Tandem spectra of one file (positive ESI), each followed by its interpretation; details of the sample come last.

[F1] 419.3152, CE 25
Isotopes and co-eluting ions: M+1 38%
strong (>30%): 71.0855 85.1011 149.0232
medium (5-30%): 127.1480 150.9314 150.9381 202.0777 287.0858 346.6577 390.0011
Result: Likely Diisononyl phthalate, CC(C)CCCCCCOC(=O)c1ccccc1C(=O)OCCCCCCC(C)C or a close isomer (C26H42O4, [M+H]+). Likely class: Benzene and substituted derivatives. Estimated probability 0.81. Retention 10.6 min.
Peaks:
71.0855 C5H11+
85.1011 C6H13+
127.1480 C9H19+
149.0232 C8H5O3+
Chance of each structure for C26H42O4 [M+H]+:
Diisononyl phthalate, CC(C)CCCCCCOC(=O)c1ccccc1C(=O)OCCCCCCC(C)C 0.20
Bis(3,5,5-trimethylhexyl) phthalate, CC(CCOC(=O)c1ccccc1C(=O)OCCC(C)CC(C)(C)C)CC(C)(C)C 0.09
bis(2,4-dimethylheptyl) benzene-1,2-dicarboxylate, CCCC(C)CC(C)COC(=O)c1ccccc1C(=O)OCC(C)CC(C)CCC 0.05
Dinonyl phthalate, CCCCCCCCCOC(=O)c1ccccc1C(=O)OCCCCCCCCC 0.04
none of these 0.62

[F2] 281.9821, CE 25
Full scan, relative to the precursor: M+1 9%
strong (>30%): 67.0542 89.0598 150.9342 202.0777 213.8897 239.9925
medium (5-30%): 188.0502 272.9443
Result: By mass alone: 67.0542 C5H7+. No confident formula. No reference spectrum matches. Retention 10.8 min.

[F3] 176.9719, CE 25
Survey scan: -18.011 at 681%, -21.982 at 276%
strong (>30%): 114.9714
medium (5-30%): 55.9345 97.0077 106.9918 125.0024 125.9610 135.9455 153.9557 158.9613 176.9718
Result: Reads as inorganic or metal-containing ion. Estimated probability 0.80. Retention 11.0 min.

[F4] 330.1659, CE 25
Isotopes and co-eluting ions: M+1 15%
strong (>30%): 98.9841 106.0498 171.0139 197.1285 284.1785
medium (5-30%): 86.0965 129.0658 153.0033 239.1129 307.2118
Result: Ion formula probably C14H24N3O6+. Estimated probability 0.80. Retention 11.1 min.
Peaks:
86.0965 C5H12N+
106.0498 C3H8NO3+
129.0658 C5H9N2O2+
197.1285 C10H17N2O2+ (C4H7NO4 lost)

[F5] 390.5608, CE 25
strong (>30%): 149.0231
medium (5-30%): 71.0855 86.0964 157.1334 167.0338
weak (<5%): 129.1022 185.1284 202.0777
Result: By mass alone: 157.1334 C8H17N2O+, 86.0964 C5H12N+, 71.0855 C5H11+. No confident formula. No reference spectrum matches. The spectrum may be mixed. Retention 11.5 min.

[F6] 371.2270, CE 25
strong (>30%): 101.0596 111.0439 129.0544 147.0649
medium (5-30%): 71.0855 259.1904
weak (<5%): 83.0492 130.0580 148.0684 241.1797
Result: [M+H]+ of C16H34O9, probably Octaethylene glycol, OCCOCCOCCOCCOCCOCCOCCOCCO. Another ion of the same compound would help confirm this. Estimated probability 0.74. The spectrum may be mixed. Retention 11.8 min.
Peaks:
71.0855 C5H11+
101.0596 C5H9O2+
111.0439 C6H7O2+
129.0544 C6H9O3+
147.0649 C6H11O4+
259.1904 C14H27O4+ (C2H8O5 lost)

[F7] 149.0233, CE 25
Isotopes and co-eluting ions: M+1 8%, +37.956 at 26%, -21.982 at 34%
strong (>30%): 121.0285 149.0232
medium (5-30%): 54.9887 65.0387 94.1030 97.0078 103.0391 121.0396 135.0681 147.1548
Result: The ion is C8H5O3+. Retention 11.8 min.

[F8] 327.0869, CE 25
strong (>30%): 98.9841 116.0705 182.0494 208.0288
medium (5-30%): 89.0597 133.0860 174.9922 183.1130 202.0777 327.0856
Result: The ion is C13H20NaO6S+. Another ion of the same compound would help confirm this. Much of the strong signal is not assigned to this ion. The spectrum may be mixed. Retention 11.8 min.

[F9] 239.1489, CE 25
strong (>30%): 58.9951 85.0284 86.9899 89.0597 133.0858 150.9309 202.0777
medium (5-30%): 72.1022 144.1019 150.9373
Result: Ion formula probably C10H23O6+. Much of the strong signal is not assigned to this ion. The spectrum may be mixed. Retention 12.0 min.

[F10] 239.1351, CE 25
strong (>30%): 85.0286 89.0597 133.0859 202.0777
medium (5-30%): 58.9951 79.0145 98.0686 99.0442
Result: By mass alone: 133.0859 C6H13O3+, 99.0442 C5H7O2+, 89.0597 C4H9O2+, 85.0286 C4H5O2+. Often a marker: 133.0859 (polyethylene glycol unit), 89.0597 (polyethylene glycol unit); isomers are possible. No confident formula. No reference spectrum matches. The spectrum may be mixed. Retention 12.0 min.

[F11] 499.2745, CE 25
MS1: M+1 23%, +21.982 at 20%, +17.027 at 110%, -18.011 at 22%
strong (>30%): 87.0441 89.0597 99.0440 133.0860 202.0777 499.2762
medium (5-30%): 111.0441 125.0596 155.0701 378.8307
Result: C22H43O12+; most likely C22H42O12 as [M+H]+. No structure assigned. Estimated probability 0.87. Retention 12.0 min.
Peaks:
87.0441 C4H7O2+
89.0597 C4H9O2+
99.0440 C5H7O2+
111.0441 C6H7O2+
125.0596 C7H9O2+
133.0860 C6H13O3+
155.0701 C8H11O3+
499.2762 precursor
Chance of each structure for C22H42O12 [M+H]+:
OCCOCCOCCOCCOC1COC2C(OCCOCCOCCOCCO)COC12 0.43
O=C(CCCCC(=O)OCCOCCOCCOCCO)OCCOCCOCCOCCO 0.11
none of these 0.46

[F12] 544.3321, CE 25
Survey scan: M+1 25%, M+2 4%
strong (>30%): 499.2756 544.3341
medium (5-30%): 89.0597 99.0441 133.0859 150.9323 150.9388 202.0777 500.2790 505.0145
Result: Ion formula probably C24H50NO12+. The call may need more than this one scan. Estimated probability 0.53. Retention 12.0 min.
Peaks:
89.0597 C4H9O2+
99.0441 C5H7O2+
133.0859 C6H13O3+
499.2756 C22H43O12+ (C2H7N lost)
544.3341 precursor

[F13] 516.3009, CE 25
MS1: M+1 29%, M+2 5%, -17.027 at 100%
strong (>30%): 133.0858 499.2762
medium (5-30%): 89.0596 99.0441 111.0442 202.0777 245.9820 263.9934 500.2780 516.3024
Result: C22H46NO12+; most likely C22H42O12 as [M+NH4]+. No structure assigned. Estimated probability 0.78. Retention 12.0 min.
Peaks:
89.0596 C4H9O2+
99.0441 C5H7O2+
111.0442 C6H7O2+
133.0858 C6H13O3+
499.2762 C22H43O12+ (NH3 lost)
516.3024 precursor
Chance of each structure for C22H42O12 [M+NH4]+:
OCCOCCOCCOCCOC1COC2C(OCCOCCOCCOCCO)COC12 0.46
O=C(CCCCC(=O)OCCOCCOCCOCCO)OCCOCCOCCOCCO 0.07
none of these 0.47

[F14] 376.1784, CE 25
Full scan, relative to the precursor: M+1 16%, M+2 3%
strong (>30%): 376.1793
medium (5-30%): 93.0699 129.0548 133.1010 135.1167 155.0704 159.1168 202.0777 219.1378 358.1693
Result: Ion formula probably C17H30NO6S+. Estimated probability 0.79. Retention 12.1 min.
Peaks:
93.0699 C7H9+
129.0548 C6H9O3+
133.1010 C10H13+
135.1167 C10H15+
155.0704 C8H11O3+
159.1168 C12H15+
219.1378 C14H19O2+ (C3H11NO4S lost)
358.1693 C17H28NO5S+ (H2O lost)
376.1793 precursor

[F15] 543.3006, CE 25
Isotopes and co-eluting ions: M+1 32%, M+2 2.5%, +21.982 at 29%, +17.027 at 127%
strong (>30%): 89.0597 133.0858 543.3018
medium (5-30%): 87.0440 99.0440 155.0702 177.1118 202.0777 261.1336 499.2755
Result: C24H47O13+; most likely C24H46O13 as [M+H]+. No structure assigned. A better scan would help confirm this. Estimated probability 0.85. Retention 12.2 min.
Peaks:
87.0440 C4H7O2+
89.0597 C4H9O2+
99.0440 C5H7O2+
133.0858 C6H13O3+
155.0702 C8H11O3+
177.1118 C8H17O4+
261.1336 C12H21O6+
499.2755 C22H43O12+ (C2H4O lost)
543.3018 precursor
Chance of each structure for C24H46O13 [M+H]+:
OCCOCCOCCOCCOCCOC1COC2C(OCCOCCOCCOCCO)COC12 (in silico) 0.08
O=C(O)CCCCC(=O)OCCOCCOCCOCCOCCOCCOCCOCCOCCO 0.04
none of these 0.88

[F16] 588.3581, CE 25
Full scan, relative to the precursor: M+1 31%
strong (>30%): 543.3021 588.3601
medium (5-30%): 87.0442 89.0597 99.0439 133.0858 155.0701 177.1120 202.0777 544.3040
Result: Ion formula probably C26H54NO13+. The call may need more than this one scan. Estimated probability 0.70. Retention 12.2 min.
Peaks:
87.0442 C4H7O2+
89.0597 C4H9O2+
99.0439 C5H7O2+
133.0858 C6H13O3+
155.0701 C8H11O3+
177.1120 C8H17O4+
543.3021 C24H47O13+ (C2H7N lost)
588.3601 precursor
Chance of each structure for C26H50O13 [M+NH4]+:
O=C(O)CCCCCCC(=O)OCCOCCOCCOCCOCCOCCOCCOCCOCCO (in silico) 0.06
O=C(CCCCCCC(=O)OCCOCCOCCOCCOCCO)OCCOCCOCCOCCO (in silico) 0.04
none of these 0.90

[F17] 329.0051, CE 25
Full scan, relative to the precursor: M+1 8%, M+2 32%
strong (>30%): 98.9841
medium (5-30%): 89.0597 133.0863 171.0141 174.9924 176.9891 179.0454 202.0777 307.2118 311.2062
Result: The ion is C9H19Cl3O4P+. What was isolated is the M+2 isotope of that ion. Estimated probability 0.91. Retention 12.2 min.

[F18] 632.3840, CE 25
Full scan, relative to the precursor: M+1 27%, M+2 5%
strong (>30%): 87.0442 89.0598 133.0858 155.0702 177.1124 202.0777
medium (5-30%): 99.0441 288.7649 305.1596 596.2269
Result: Ion formula probably C28H58NO14+. The call may need more than this one scan. Estimated probability 0.65. Retention 12.4 min.
Peaks:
87.0442 C4H7O2+
89.0598 C4H9O2+
99.0441 C5H7O2+
133.0858 C6H13O3+
155.0702 C8H11O3+
177.1124 C8H17O4+
305.1596 C14H25O7+
Chance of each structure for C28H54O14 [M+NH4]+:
CCCCCC(=O)OCCOCCOCCOCCOCCOCCOCCOCCOCCOCCOCC(=O)O 0.35
none of these 0.65

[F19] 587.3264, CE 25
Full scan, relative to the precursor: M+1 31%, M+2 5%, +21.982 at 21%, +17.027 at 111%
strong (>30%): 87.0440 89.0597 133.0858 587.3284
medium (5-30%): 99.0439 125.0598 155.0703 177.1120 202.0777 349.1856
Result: Ion formula probably C26H51O14+. Estimated probability 0.73. Retention 12.4 min.
Peaks:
87.0440 C4H7O2+
89.0597 C4H9O2+
99.0439 C5H7O2+
125.0598 C7H9O2+
133.0858 C6H13O3+
155.0703 C8H11O3+
177.1120 C8H17O4+
349.1856 C16H29O8+
587.3284 precursor

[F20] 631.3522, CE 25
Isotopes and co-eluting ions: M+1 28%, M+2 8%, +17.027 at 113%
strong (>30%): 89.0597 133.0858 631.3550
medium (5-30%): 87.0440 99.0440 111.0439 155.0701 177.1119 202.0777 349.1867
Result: Ion formula probably C28H55O15+. Another ion of the same compound would help confirm this. Estimated probability 0.88. Retention 12.5 min.
Peaks:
87.0440 C4H7O2+
89.0597 C4H9O2+
99.0440 C5H7O2+
111.0439 C6H7O2+
133.0858 C6H13O3+
155.0701 C8H11O3+
177.1119 C8H17O4+
349.1867 C16H29O8+
631.3550 precursor

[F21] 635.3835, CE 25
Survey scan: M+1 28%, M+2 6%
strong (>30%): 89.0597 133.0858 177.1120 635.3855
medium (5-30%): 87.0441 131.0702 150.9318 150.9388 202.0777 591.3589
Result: [M+H]+ of C28H58O15, probably HO-PEG14-OH, OCCOCCOCCOCCOCCOCCOCCOCCOCCOCCOCCOCCOCCOCCO. Estimated probability 0.79. Retention 12.8 min.
Peaks:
87.0441 C4H7O2+
89.0597 C4H9O2+
131.0702 C6H11O3+
133.0858 C6H13O3+
177.1120 C8H17O4+
591.3589 C26H55O14+ (C2H4O lost)
635.3855 precursor
Chance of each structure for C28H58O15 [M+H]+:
HO-PEG14-OH, OCCOCCOCCOCCOCCOCCOCCOCCOCCOCCOCCOCCOCCOCCO 0.79
none of these 0.21

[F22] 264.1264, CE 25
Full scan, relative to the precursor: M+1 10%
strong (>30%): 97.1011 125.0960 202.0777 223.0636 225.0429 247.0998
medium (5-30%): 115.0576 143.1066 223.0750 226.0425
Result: Neutral losses: NH3 to 247.0998. By mass alone: 143.1066 C8H15O2+, 125.0960 C8H13O+, 97.1011 C7H13+. No confident formula. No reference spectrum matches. Retention 12.9 min.

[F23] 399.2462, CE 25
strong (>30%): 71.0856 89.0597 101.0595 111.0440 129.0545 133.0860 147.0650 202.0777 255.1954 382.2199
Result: Neutral losses: NH3 to 382.2199. By mass alone: 133.0860 C6H13O3+, 129.0545 C6H9O3+, 111.0440 C6H7O2+, 101.0595 C5H9O2+, 89.0597 C4H9O2+, 71.0856 C5H11+. Often a marker: 133.0860 (polyethylene glycol unit), 89.0597 (polyethylene glycol unit); isomers are possible. Candidate ion formulas, none certain: C18H36N2NaO6+ (88% of fragment height). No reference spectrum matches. The spectrum may be mixed. Retention 13.0 min.

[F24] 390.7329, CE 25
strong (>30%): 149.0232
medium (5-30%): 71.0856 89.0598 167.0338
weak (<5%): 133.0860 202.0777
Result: By mass alone: 89.0598 C4H9O2+, 71.0856 C5H11+. No confident formula. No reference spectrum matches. The spectrum may be mixed. Retention 13.0 min.

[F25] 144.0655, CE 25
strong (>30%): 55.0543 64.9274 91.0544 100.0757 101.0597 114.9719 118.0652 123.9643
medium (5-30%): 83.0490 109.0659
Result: Neutral losses: HNCO to 101.0597, CO2 to 100.0757. By mass alone: 101.0597 C5H9O2+, 100.0757 C5H10NO+, 91.0544 C7H7+, 83.0490 C5H7O+, 55.0543 C4H7+. Often a marker: 91.0544 (benzyl or tropylium); isomers are possible. No confident formula. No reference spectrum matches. The spectrum may be mixed. Retention 13.0 min.

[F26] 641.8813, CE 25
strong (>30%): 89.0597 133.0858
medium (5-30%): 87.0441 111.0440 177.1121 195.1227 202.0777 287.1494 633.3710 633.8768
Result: By mass alone: 133.0858 C6H13O3+, 111.0440 C6H7O2+, 89.0597 C4H9O2+, 87.0441 C4H7O2+. Often a marker: 133.0858 (polyethylene glycol unit), 89.0597 (polyethylene glycol unit); isomers are possible. No confident formula. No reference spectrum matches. The spectrum may be mixed. Retention 13.4 min.

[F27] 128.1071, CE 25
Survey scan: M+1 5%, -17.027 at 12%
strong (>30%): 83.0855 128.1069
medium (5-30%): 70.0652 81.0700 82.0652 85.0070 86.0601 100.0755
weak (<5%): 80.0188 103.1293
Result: Ion formula probably C7H14NO+. The call may need more than this one scan. Estimated probability 0.84. Retention 13.4 min.
Peaks:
70.0652 C4H8N+ (C3H6O lost)
81.0700 C6H9+ (CH5NO lost)
82.0652 C5H8N+ (C2H6O lost)
83.0855 C6H11+ (CH3NO lost)
86.0601 C4H8NO+ (C3H6 lost)
100.0755 C5H10NO+ (C2H4 lost)
128.1069 precursor
Chance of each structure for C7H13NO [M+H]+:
N-Cyclohexylformamide, O=CNC1CCCCC1 0.40
none of these 0.60

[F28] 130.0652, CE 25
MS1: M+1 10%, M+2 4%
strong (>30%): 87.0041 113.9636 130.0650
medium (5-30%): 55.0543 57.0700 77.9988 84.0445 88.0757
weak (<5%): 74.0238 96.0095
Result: The ion is C9H8N+. Possibly formed in the source. Much of the strong signal is not assigned to this ion. Retention 13.5 min.

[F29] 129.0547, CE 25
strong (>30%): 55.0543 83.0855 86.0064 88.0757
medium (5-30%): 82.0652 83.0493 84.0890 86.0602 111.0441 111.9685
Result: Neutral losses: C2H2O3 to 55.0543. By mass alone: 111.0441 C6H7O2+, 83.0493 C5H7O+, 55.0543 C4H7+. No confident formula. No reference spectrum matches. The spectrum may be mixed. Retention 13.5 min.

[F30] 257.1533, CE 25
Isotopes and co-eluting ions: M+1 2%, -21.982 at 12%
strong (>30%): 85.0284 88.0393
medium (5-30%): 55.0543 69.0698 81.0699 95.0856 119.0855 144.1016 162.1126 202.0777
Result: By mass alone: 119.0855 C9H11+, 95.0856 C7H11+, 85.0284 C4H5O2+, 81.0699 C6H9+, 69.0698 C5H9+, 55.0543 C4H7+. No confident formula. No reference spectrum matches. Retention 13.8 min.

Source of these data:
Sample origin: Homo sapiens
Instrument: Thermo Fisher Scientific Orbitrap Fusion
Sample: clinical group: maternal vitamin D deficient (25-D <20 ng/mL); material: infant stool; extract: methanol; sample source: Infant Stool MS Ionization; chromatography: Reversed phase; Phenomenex Luna C18 (100 mm x 1 mm, 3-micron, 100 angstrom Pore); vitamin d status: Low
Title: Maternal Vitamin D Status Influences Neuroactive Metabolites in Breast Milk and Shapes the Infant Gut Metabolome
